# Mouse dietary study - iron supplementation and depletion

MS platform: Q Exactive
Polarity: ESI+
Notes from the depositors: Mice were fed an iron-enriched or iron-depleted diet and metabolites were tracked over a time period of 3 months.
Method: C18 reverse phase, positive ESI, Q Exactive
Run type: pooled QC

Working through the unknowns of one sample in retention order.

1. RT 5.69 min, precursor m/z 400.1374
"153.016","4"; "185.042","34" "C6H10NaO5+"; "188.107","11" "C12H14NO+"; "216.102","100" "C13H14NO2+"; "226.084","4" "C12H13NNaO2+"; "238.084","12" "C13H13NNaO2+"; "239.092","19" "C12H15O5+"; "240.100","5" "C13H15NNaO2+"; "311.294","2"; "311.380","2"; "368.112","12" "C18H19NNaO6+ (CH4O lost)"; "400.138","33" "precursor"
Identity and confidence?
Ion C19H23NNaO7+, likely [M+Na]+ of C19H23NO7; structure open. Confidence 0.85.

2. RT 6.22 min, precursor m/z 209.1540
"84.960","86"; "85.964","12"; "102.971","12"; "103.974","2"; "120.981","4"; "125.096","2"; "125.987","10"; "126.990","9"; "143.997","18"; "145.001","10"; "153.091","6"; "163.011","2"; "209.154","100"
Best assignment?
Ion formula probably C13H21O2+. This spectrum alone may not be enough to confirm it. Some main peaks are unassigned, so the spectrum may be mixed.

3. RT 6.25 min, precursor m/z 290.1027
"90.977","4"; "91.981","1"; "172.113","2"; "188.107","1"; "200.107","8" "C13H14NO+ (C2H2O4 lost)"; "204.101","1"; "216.102","1"; "221.938","1"; "228.103","10" "C14H14NO2+ (CH2O3 lost)"; "244.097","4"; "249.146","5"; "272.092","55" "C15H14NO4+ (H2O lost)"; "290.103","100" "precursor"
Which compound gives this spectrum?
Ion C15H16NO5+, likely [M+H]+ of C15H15NO5; structure open. Confidence 0.84.

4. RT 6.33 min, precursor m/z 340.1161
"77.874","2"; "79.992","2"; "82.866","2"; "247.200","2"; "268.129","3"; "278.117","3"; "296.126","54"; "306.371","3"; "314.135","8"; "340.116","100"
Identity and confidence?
Precursor loses CO2 to 296.126. Formula candidates: C12H23NO8P+ 0.10.

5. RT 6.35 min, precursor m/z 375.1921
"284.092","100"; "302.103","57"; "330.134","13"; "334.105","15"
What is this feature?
Ion formula probably C20H27N2O5+. Some main peaks are unassigned, so the spectrum may be mixed.

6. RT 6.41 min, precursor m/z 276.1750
"77.877","2"; "84.081","11" "C5H10N+"; "91.055","2" "C7H7+ benzyl/tropylium"; "99.988","3"; "115.055","4" "C9H7+"; "117.070","3" "C9H9+"; "121.865","1"; "153.070","3" "C12H9+"; "191.086","10" "C15H11+ (C5H11N lost)"; "202.080","2"; "203.086","2" "C16H11+ from *C=C1c2ccccc2C=Cc2ccccc21"; "205.102","11" "C16H13+ from *C=C1c2ccccc2C=Cc2ccccc21"; "215.086","7"; "216.094","29" "C17H12+•"; "229.101","3"; "231.117","31" "C18H15+ (C2H7N lost)"; "276.175","100" "precursor"
What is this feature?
Likely cyclobenzaprine, CN(C)CCC=C1c2ccccc2C=Cc2ccccc21 (C20H21N, [M+H]+). Class: Dibenzocycloheptenes. Confidence 0.75.
Ranked candidates for C20H21N [M+H]+: 0.75 cyclobenzaprine, CN(C)CCC=C1c2ccccc2C=Cc2ccccc21 | 0.25 something else

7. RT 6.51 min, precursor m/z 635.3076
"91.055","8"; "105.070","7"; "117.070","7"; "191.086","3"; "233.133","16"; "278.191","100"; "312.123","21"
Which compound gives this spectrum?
Fragments with one fitting formula: 117.070 C9H9+, 105.070 C8H9+, 91.055 C7H7+.

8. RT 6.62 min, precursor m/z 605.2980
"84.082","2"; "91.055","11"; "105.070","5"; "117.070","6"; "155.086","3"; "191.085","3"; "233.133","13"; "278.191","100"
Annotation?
Fragments with one fitting formula: 117.070 C9H9+, 91.055 C7H7+.

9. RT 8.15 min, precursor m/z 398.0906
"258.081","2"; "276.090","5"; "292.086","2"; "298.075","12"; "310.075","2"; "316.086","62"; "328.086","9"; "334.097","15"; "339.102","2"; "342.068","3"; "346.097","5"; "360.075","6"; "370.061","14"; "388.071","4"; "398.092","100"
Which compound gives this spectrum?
Precursor loses C2H4 to 370.061. Formula candidates: C20H17ClN3O4+ 0.57; C17H20NO8S+ 0.35. If right, neutral C20H16ClN3O4, [M+H]+. Assuming C20H17ClN3O4+: fragment formulas: 370.061 C18H13ClN3O4+, 360.075 C17H15ClN3O4+, 328.086 C17H15ClN3O2+, 316.086 C16H15ClN3O2+, 298.075 C16H13ClN3O+.

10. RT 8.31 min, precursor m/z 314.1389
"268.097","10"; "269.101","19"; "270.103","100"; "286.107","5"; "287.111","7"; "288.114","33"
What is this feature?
The ion is C18H20NO4+. Some main peaks are unassigned, so the spectrum may be mixed.

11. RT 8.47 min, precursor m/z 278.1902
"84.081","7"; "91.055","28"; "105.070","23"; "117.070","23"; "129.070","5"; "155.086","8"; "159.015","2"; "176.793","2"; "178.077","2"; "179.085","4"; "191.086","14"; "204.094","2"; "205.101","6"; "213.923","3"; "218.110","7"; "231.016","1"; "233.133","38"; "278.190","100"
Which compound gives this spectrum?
Precursor loses C2H7N to 233.133. Formula candidates: C20H24N+ 0.77. If right, neutral C20H23N, [M+H]+. Assuming C20H24N+: fragment formulas: 233.133 C18H17+, 191.086 C15H11+, 155.086 C12H11+, 129.070 C10H9+, 117.070 C9H9+, 105.070 C8H9+, 91.055 C7H7+, 84.081 C5H10N+.

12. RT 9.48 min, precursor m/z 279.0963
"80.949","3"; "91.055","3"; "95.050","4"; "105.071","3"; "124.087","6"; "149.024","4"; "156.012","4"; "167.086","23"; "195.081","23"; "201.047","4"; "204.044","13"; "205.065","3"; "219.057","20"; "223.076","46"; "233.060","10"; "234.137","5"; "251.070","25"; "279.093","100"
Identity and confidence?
Fragments with one fitting formula: 124.087 C6H10N3+, 105.071 C8H9+, 95.050 C6H7O+, 91.055 C7H7+.

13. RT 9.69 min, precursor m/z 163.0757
"95.050","3"; "105.034","100" "C7H5O+ (C3H6O lost)"; "163.076","25" "precursor"
Identity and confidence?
Ion C10H11O2+, likely [M+H]+ of C10H10O2; structure open. Confidence 0.88.
Ranked candidates for C10H10O2 [M+H]+: 0.37 Allyl benzoate, C=CCOC(=O)c1ccccc1 | 0.20 Benzoylacetone, CC(=O)CC(=O)c1ccccc1 | 0.15 1-(7-methoxycyclohepta-1,3,4,6-tetraen-1-yl)ethanone, COC1=CC=C=CC=C1C(C)=O | 0.28 something else

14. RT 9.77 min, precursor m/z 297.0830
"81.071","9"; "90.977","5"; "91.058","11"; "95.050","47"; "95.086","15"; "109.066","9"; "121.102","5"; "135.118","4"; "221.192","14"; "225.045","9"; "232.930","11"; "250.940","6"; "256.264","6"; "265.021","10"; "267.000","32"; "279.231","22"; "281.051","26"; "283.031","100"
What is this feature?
Fragments with one fitting formula: 95.086 C7H11+, 95.050 C6H7O+.

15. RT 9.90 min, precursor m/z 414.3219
"85.102","21" "C6H13+"; "89.060","43"; "90.977","4"; "93.070","7" "C7H9+"; "95.049","3"; "121.065","67" "C8H9O+"; "133.086","26"; "147.081","3"; "165.091","46" "C10H13O2+"; "177.113","4"; "183.100","3"; "209.118","9" "C12H17O3+"; "247.205","5"; "271.154","100" "C14H23O5+"; "291.230","3"; "373.197","4"; "396.420","4"; "397.295","5"
Identity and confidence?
Ion C23H44NO5+, likely [M+NH4]+ of C23H40O5; structure open. Confidence 1.00.
Ranked candidates for C23H40O5 [M+NH4]+: 0.30 CCCCCCC(C)(C)c1ccc(OCCOCCOCCOCCO)cc1 | 0.70 something else

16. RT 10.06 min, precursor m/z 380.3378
"85.102","18" "C6H13+"; "89.060","100"; "90.977","5"; "97.102","3"; "99.117","3"; "107.071","9" "C4H11O3+"; "111.118","3"; "133.086","45"; "151.097","6" "C6H15O4+"; "158.964","3"; "177.112","10"; "195.123","48" "C8H19O5+"; "257.247","4"; "289.049","2"; "311.675","4"; "363.311","41" "C20H43O5+ (NH3 lost)"
What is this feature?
[M+NH4]+ of C20H42O5; probably 3,6,9,12-Tetraoxatetracosan-1-ol, CCCCCCCCCCCCOCCOCCOCCOCCO or a near isomer. Class: Organooxygen compounds. Confidence 0.83.
Ranked candidates for C20H42O5 [M+NH4]+: 0.83 3,6,9,12-Tetraoxatetracosan-1-ol, CCCCCCCCCCCCOCCOCCOCCOCCO | 0.06 2-[2-[2-[2-(3-methylundecoxy)ethoxy]ethoxy]ethoxy]ethanol, CCCCCCCCC(C)CCOCCOCCOCCOCCO | 0.11 something else

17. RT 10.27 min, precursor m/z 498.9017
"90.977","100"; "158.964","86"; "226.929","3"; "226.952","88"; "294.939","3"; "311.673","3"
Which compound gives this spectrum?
Likely salt cluster ion: C7H3O10F6Na6+. Confidence 0.96.

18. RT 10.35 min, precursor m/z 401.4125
"81.071","5" "C6H9+"; "83.086","8" "C6H11+"; "95.086","6" "C7H11+"; "97.102","11" "C7H13+"; "109.102","6" "C8H13+"; "111.117","4" "C8H15+"; "114.092","4" "C6H12NO+"; "121.101","3"; "123.117","3"; "128.954","4"; "135.117","5" "C10H15+"; "149.133","5" "C11H17+"; "163.149","2"; "303.304","10"; "310.311","9"; "312.297","3"; "321.315","13"; "338.342","100" "C22H44NO+ (C2H9NO lost)"
Best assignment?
Ion formula probably C24H53N2O2+. Confidence 0.51.

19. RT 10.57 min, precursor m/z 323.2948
"81.071","66" "C6H9+"; "83.086","94" "C6H11+"; "95.086","73" "C7H11+"; "97.102","100" "C7H13+"; "105.070","28" "C8H9+"; "109.102","53" "C8H13+"; "111.117","59" "C8H15+"; "119.086","36" "C9H11+"; "121.101","28" "C9H13+"; "123.117","31" "C9H15+"; "133.101","49" "C10H13+"; "135.117","23" "C10H15+"; "147.117","37" "C11H15+"; "149.132","31" "C11H17+"; "161.132","37" "C12H17+"; "175.148","28" "C13H19+"; "245.226","86" "C18H29+ (C3H10O2 lost)"; "263.237","85" "C18H31O+ (C3H8O lost)"
Annotation?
A weak lead: FA 18:2 ester of propanol, C21H38O2, [M+H]+. Confidence 0.70.

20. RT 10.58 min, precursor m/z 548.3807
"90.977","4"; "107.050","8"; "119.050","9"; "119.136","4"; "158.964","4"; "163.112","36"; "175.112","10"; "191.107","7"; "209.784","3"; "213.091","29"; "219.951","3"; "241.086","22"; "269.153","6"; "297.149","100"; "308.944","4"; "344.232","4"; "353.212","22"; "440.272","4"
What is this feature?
Formula candidates: C28H54NO9+ 0.52. Assuming C28H54NO9+: fragment formulas: 297.149 C19H21O3+, 241.086 C15H13O3+, 213.091 C14H13O2+, 191.107 C12H15O2+, 175.112 C12H15O+, 163.112 C11H15O+, 119.050 C8H7O+, 107.050 C7H7O+.

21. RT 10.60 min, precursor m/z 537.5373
"281.295","30" "C18H37N2+"; "282.279","100" "C18H36NO+"; "299.306","21" "C18H39N2O+"; "401.300","3"; "537.534","8" "precursor"
Identity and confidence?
[M+H]+ of C34H68N2O2; probably N-[2-(hexadecanoylamino)ethyl]hexadecanamide, CCCCCCCCCCCCCCCC(=O)NCCNC(=O)CCCCCCCCCCCCCCC or a near isomer. Class: Fatty Acyls. Confidence 0.73.
Ranked candidates for C34H68N2O2 [M+H]+: 0.73 N-[2-(hexadecanoylamino)ethyl]hexadecanamide, CCCCCCCCCCCCCCCC(=O)NCCNC(=O)CCCCCCCCCCCCCCC | 0.04 2-hexyl-N-[2-(2-hexyldecanoylamino)ethyl]decanamide, CCCCCCCCC(CCCCCC)C(=O)NCCNC(=O)C(CCCCCC)CCCCCCCC | 0.23 something else

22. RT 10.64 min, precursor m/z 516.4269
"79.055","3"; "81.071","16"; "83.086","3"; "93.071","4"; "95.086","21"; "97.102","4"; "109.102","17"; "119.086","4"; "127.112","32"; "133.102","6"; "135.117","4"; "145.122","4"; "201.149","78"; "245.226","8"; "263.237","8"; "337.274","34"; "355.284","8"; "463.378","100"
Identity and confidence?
Formula candidates: C29H58NO6+ 0.85. Assuming C29H58NO6+: main product ions: 463.378 C29H51O4+, 201.149 C11H21O3+, 135.117 C10H15+, 133.102 C10H13+, 127.112 C8H15O+, 109.102 C8H13+, 97.102 C7H13+, 95.086 C7H11+, 81.071 C6H9+.

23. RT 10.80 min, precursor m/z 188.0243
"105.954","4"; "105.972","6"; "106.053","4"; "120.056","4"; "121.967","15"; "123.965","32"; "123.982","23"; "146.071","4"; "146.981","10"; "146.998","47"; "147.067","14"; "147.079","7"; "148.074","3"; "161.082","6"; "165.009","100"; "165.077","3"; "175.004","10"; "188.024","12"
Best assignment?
Likely iron adduct ion: FeC5H12N2O2+. Confidence 0.81.

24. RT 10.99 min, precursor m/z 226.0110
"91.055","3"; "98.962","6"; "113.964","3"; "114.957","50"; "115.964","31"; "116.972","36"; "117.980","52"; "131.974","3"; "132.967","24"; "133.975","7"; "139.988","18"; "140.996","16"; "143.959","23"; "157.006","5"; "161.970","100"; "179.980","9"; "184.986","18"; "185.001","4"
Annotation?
Reads as inorganic or metal-containing ion. Confidence 0.80.

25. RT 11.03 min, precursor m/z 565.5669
"281.295","30"; "282.279","100" "C18H36NO+"; "299.306","23" "C18H39N2O+"; "309.327","28" "C20H41N2+"; "310.274","2"; "310.311","91" "C20H40NO+"; "310.349","2"; "327.338","19" "C20H43N2O+"; "565.561","13"
Identity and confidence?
[M+H]+ of C36H72N2O2; probably N-[2-(hexadecanoylamino)ethyl]octadecanamide, CCCCCCCCCCCCCCCCCC(=O)NCCNC(=O)CCCCCCCCCCCCCCC or a near isomer. Class: Fatty Acyls. Confidence 0.73.
Ranked candidates for C36H72N2O2 [M+H]+: 0.73 N-[2-(hexadecanoylamino)ethyl]octadecanamide, CCCCCCCCCCCCCCCCCC(=O)NCCNC(=O)CCCCCCCCCCCCCCC | 0.27 something else
